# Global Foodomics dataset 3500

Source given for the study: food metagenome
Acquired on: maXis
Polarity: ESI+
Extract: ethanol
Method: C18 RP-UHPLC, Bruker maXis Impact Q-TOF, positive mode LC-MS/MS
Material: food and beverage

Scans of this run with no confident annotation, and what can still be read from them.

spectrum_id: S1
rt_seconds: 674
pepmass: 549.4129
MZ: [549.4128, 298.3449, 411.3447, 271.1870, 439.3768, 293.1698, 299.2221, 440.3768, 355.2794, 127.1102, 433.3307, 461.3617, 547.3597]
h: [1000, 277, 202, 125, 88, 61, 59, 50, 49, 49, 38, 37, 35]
assignment: ["C31H58NaO6+ precursor", null, null, "C13H28NaO4+", null, null, "C17H31O4+", null, null, null, "C25H46NaO4+", null, null]
Result: Ion formula C31H58NaO6+; adduct and structure open. Class: Glycerolipids. Estimated probability 1.00.

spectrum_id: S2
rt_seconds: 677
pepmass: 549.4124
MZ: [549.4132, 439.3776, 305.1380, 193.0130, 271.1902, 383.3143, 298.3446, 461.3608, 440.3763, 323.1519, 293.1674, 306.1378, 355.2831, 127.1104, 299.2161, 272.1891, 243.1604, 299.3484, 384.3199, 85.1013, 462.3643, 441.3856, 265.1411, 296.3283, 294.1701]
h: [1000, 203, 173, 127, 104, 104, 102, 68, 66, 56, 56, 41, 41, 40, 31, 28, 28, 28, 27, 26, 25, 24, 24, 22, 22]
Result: Tentative composition C31H58NaO6+.

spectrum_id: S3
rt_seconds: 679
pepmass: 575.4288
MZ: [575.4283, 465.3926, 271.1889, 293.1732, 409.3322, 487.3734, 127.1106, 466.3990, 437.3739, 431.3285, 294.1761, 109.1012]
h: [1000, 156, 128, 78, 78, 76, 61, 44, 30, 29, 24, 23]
assignment: ["C33H60NaO6+ precursor", null, null, null, "C25H45O4+", "C29H52NaO4+ loss of C4H8O2", null, null, "C29H50NaO+", null, null, "C8H13+"]
Result: Ion C33H60NaO6+, likely [M+Na]+ of C33H60O6; structure open. Class: Glycerolipids. Estimated probability 0.95.
